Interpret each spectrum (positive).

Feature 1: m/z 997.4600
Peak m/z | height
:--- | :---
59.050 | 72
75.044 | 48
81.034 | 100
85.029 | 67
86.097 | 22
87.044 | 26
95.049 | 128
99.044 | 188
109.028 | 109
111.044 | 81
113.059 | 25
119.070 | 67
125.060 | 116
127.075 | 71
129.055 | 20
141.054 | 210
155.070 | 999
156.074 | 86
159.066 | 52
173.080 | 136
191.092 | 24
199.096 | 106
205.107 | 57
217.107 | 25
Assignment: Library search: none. No formula scored well. Low-mass fragments fit 155.070 C8H11O3+, 141.054 C7H9O3+, 127.075 C7H11O2+, 125.060 C7H9O2+, 119.070 C5H11O3+, 111.044 C6H7O2+, 109.028 C6H5O2+, 99.044 C5H7O2+, 95.049 C6H7O+, 85.029 C4H5O2+, 81.034 C5H5O+, 59.050 C3H7O+. Elutes at 5.0 min.

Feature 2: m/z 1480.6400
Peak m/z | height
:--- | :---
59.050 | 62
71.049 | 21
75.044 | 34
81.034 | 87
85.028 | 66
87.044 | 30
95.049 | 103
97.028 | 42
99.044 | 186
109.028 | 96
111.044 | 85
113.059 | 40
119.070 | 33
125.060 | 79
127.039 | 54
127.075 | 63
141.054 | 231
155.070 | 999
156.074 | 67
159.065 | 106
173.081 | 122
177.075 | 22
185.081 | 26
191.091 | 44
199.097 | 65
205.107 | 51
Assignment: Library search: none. No formula scored well. Low-mass fragments fit 155.070 C8H11O3+, 141.054 C7H9O3+, 127.075 C7H11O2+, 127.039 C6H7O3+, 125.060 C7H9O2+, 111.044 C6H7O2+, 109.028 C6H5O2+, 99.044 C5H7O2+, 95.049 C6H7O+, 85.028 C4H5O2+, 81.034 C5H5O+, 59.050 C3H7O+. Elutes at 5.1 min.

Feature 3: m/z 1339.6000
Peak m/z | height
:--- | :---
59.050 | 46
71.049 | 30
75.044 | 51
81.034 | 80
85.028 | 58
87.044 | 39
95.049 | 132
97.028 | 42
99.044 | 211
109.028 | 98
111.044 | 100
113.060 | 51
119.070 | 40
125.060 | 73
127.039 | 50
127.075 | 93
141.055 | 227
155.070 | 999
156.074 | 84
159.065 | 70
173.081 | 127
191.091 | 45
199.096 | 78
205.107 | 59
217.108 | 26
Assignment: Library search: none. No formula scored well. Low-mass fragments fit 155.070 C8H11O3+, 141.055 C7H9O3+, 127.075 C7H11O2+, 127.039 C6H7O3+, 125.060 C7H9O2+, 113.060 C6H9O2+, 111.044 C6H7O2+, 109.028 C6H5O2+, 99.044 C5H7O2+, 95.049 C6H7O+, 85.028 C4H5O2+, 81.034 C5H5O+, 75.044 C3H7O2+. Elutes at 5.1 min.

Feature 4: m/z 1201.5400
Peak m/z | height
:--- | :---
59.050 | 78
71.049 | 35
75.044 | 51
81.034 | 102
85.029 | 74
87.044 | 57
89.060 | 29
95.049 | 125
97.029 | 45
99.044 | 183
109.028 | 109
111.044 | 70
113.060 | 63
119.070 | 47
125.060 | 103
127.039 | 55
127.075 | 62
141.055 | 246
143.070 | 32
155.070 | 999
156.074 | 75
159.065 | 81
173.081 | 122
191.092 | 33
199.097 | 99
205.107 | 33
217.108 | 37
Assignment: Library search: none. No formula scored well. Low-mass fragments fit 155.070 C8H11O3+, 141.055 C7H9O3+, 127.075 C7H11O2+, 125.060 C7H9O2+, 113.060 C6H9O2+, 111.044 C6H7O2+, 109.028 C6H5O2+, 99.044 C5H7O2+, 95.049 C6H7O+, 87.044 C4H7O2+, 85.029 C4H5O2+, 81.034 C5H5O+, 75.044 C3H7O2+, 59.050 C3H7O+. Elutes at 5.1 min.

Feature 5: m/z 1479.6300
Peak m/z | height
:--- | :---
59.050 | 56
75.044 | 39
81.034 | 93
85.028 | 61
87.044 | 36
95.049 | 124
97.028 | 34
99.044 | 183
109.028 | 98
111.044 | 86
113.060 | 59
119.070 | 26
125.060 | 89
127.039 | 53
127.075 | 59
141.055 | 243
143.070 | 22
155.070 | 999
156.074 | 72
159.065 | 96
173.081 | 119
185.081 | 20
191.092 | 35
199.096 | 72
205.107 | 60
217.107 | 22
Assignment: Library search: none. No formula scored well. Low-mass fragments fit 155.070 C8H11O3+, 141.055 C7H9O3+, 127.075 C7H11O2+, 127.039 C6H7O3+, 125.060 C7H9O2+, 113.060 C6H9O2+, 111.044 C6H7O2+, 109.028 C6H5O2+, 99.044 C5H7O2+, 95.049 C6H7O+, 85.028 C4H5O2+, 81.034 C5H5O+, 59.050 C3H7O+. Elutes at 5.1 min.

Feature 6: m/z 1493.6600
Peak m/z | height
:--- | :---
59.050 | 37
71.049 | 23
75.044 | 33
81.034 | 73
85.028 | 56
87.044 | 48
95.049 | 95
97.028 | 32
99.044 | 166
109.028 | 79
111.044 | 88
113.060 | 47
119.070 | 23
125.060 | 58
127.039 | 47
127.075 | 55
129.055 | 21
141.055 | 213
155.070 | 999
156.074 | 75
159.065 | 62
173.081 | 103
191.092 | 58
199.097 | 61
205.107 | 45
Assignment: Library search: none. No formula scored well. Low-mass fragments fit 159.065 C7H11O4+, 155.070 C8H11O3+, 141.055 C7H9O3+, 127.075 C7H11O2+, 125.060 C7H9O2+, 111.044 C6H7O2+, 109.028 C6H5O2+, 99.044 C5H7O2+, 95.049 C6H7O+, 85.028 C4H5O2+, 81.034 C5H5O+. Elutes at 5.1 min.

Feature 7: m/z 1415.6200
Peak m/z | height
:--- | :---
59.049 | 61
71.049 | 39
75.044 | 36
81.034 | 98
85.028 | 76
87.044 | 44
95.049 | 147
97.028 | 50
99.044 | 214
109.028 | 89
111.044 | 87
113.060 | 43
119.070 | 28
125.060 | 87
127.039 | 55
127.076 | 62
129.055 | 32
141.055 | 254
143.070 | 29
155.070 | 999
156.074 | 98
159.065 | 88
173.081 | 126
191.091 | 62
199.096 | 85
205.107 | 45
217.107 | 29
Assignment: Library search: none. No formula scored well. Low-mass fragments fit 159.065 C7H11O4+, 155.070 C8H11O3+, 141.055 C7H9O3+, 127.076 C7H11O2+, 125.060 C7H9O2+, 111.044 C6H7O2+, 109.028 C6H5O2+, 99.044 C5H7O2+, 95.049 C6H7O+, 85.028 C4H5O2+, 81.034 C5H5O+, 59.049 C3H7O+. Elutes at 5.1 min.

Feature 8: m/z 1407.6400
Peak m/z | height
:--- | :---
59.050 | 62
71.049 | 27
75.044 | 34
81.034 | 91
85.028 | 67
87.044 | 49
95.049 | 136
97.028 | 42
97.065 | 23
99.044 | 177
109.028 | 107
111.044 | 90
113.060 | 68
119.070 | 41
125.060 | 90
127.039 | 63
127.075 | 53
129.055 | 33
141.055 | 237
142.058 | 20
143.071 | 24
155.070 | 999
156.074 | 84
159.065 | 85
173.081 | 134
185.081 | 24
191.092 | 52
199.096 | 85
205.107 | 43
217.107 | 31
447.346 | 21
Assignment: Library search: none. No formula scored well. Low-mass fragments fit 159.065 C7H11O4+, 155.070 C8H11O3+, 141.055 C7H9O3+, 127.075 C7H11O2+, 127.039 C6H7O3+, 125.060 C7H9O2+, 113.060 C6H9O2+, 111.044 C6H7O2+, 109.028 C6H5O2+, 99.044 C5H7O2+, 95.049 C6H7O+, 85.028 C4H5O2+, 81.034 C5H5O+, 59.050 C3H7O+. Elutes at 5.1 min.

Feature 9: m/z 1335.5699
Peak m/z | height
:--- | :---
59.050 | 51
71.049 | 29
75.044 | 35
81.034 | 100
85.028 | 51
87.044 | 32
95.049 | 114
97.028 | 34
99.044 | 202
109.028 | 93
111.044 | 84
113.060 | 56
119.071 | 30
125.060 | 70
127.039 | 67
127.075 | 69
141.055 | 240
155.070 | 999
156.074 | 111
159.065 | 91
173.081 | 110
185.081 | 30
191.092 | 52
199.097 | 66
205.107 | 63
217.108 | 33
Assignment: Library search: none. No formula scored well. Low-mass fragments fit 155.070 C8H11O3+, 141.055 C7H9O3+, 127.039 C6H7O3+, 125.060 C7H9O2+, 113.060 C6H9O2+, 111.044 C6H7O2+, 109.028 C6H5O2+, 99.044 C5H7O2+, 95.049 C6H7O+, 85.028 C4H5O2+, 81.034 C5H5O+, 59.050 C3H7O+. Elutes at 5.2 min.

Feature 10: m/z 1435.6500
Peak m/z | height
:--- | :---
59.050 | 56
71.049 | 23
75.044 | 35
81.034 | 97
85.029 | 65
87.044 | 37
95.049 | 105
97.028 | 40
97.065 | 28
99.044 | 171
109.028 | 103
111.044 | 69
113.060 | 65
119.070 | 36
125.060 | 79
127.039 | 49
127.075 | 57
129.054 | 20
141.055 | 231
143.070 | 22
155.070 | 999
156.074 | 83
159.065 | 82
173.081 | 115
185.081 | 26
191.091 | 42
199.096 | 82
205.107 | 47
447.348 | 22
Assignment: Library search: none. No formula scored well. Low-mass fragments fit 155.070 C8H11O3+, 141.055 C7H9O3+, 127.075 C7H11O2+, 125.060 C7H9O2+, 113.060 C6H9O2+, 111.044 C6H7O2+, 109.028 C6H5O2+, 99.044 C5H7O2+, 95.049 C6H7O+, 85.029 C4H5O2+, 81.034 C5H5O+, 59.050 C3H7O+. Elutes at 5.2 min.

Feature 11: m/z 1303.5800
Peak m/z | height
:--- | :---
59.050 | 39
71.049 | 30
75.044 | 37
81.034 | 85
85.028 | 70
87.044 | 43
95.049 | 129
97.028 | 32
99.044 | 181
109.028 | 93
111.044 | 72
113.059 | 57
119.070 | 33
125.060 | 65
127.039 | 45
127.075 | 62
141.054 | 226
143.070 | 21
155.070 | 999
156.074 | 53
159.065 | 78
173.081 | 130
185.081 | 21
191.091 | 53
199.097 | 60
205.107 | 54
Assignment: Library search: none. No formula scored well. Low-mass fragments fit 159.065 C7H11O4+, 155.070 C8H11O3+, 141.054 C7H9O3+, 127.075 C7H11O2+, 125.060 C7H9O2+, 111.044 C6H7O2+, 109.028 C6H5O2+, 99.044 C5H7O2+, 95.049 C6H7O+, 85.028 C4H5O2+, 81.034 C5H5O+. Elutes at 5.2 min.

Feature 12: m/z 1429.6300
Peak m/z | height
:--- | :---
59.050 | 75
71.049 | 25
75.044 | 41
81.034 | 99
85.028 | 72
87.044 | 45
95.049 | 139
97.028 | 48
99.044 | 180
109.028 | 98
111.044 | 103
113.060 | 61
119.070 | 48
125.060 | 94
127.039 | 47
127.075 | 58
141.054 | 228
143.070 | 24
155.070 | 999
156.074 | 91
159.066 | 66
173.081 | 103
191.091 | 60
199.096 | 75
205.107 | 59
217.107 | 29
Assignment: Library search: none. No formula scored well. Low-mass fragments fit 155.070 C8H11O3+, 141.054 C7H9O3+, 127.075 C7H11O2+, 125.060 C7H9O2+, 113.060 C6H9O2+, 111.044 C6H7O2+, 109.028 C6H5O2+, 99.044 C5H7O2+, 95.049 C6H7O+, 85.028 C4H5O2+, 81.034 C5H5O+, 59.050 C3H7O+. Elutes at 5.2 min.

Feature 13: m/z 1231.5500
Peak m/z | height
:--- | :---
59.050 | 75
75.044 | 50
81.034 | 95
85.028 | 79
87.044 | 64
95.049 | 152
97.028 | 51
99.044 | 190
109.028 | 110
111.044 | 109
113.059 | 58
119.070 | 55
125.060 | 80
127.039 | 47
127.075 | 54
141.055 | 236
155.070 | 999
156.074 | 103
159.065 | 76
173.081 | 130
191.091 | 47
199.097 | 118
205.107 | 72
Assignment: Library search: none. No formula scored well. Low-mass fragments fit 155.070 C8H11O3+, 141.055 C7H9O3+, 127.075 C7H11O2+, 125.060 C7H9O2+, 119.070 C5H11O3+, 111.044 C6H7O2+, 109.028 C6H5O2+, 99.044 C5H7O2+, 97.028 C5H5O2+, 95.049 C6H7O+, 87.044 C4H7O2+, 85.028 C4H5O2+, 81.034 C5H5O+, 59.050 C3H7O+. Elutes at 5.2 min.

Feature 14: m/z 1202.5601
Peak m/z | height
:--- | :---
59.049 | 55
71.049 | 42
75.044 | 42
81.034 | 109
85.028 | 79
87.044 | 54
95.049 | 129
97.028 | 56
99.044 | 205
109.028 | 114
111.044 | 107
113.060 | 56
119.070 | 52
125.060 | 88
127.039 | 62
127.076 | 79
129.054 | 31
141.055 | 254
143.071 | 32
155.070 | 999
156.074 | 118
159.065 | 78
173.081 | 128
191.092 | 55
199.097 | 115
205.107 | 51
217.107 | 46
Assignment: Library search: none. No formula scored well. Low-mass fragments fit 155.070 C8H11O3+, 141.055 C7H9O3+, 127.076 C7H11O2+, 127.039 C6H7O3+, 125.060 C7H9O2+, 119.070 C5H11O3+, 113.060 C6H9O2+, 111.044 C6H7O2+, 109.028 C6H5O2+, 99.044 C5H7O2+, 97.028 C5H5O2+, 95.049 C6H7O+, 87.044 C4H7O2+, 85.028 C4H5O2+, 81.034 C5H5O+, 59.049 C3H7O+. Elutes at 5.3 min.

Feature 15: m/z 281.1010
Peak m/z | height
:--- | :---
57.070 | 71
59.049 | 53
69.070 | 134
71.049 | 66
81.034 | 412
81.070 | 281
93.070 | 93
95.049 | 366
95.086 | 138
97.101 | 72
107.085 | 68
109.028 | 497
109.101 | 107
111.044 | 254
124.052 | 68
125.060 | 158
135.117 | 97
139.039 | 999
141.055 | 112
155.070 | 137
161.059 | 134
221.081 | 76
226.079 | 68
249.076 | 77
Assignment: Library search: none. Ranked ion formulas (unconfirmed): C14H17O6+ (100% of fragment height). If right, neutral C14H16O6, [M+H]+. Under C14H17O6+: fragments: 249.076 C13H13O5+, 221.081 C12H13O4+, 161.059 C10H9O2+, 155.070 C8H11O3+, 141.055 C7H9O3+, 139.039 C7H7O3+, 135.117 C10H15+, 125.060 C7H9O2+, 111.044 C6H7O2+, 109.101 C8H13+, 109.028 C6H5O2+, 107.085 C8H11+, 97.101 C7H13+, 95.086 C7H11+, 95.049 C6H7O+, 93.070 C7H9+, 81.070 C6H9+, 81.034 C5H5O+, 71.049 C4H7O+, 69.070 C5H9+, 59.049 C3H7O+, 57.070 C4H9+. Elutes at 5.3 min.

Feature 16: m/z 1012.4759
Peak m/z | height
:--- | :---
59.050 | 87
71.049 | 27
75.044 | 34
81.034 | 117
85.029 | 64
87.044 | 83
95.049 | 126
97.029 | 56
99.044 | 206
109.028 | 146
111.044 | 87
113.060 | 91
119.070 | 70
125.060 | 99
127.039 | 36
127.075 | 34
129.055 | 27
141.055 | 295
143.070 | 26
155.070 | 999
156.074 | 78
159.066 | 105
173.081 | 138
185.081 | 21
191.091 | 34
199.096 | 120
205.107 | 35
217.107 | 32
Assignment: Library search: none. No formula scored well. Low-mass fragments fit 155.070 C8H11O3+, 141.055 C7H9O3+, 125.060 C7H9O2+, 119.070 C5H11O3+, 113.060 C6H9O2+, 111.044 C6H7O2+, 109.028 C6H5O2+, 99.044 C5H7O2+, 97.029 C5H5O2+, 95.049 C6H7O+, 87.044 C4H7O2+, 85.029 C4H5O2+, 81.034 C5H5O+, 59.050 C3H7O+. Elutes at 5.3 min.

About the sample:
Species: Homo sapiens
Mass spectrometer: Q Exactive
Preparation in this study: C18 reversed-phase UHPLC, positive mode, Thermo Q-Exactive; 5 µL injection.
Time: 19:00
Method: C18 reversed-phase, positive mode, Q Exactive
Study: SEED - - part 1 Jan 2018
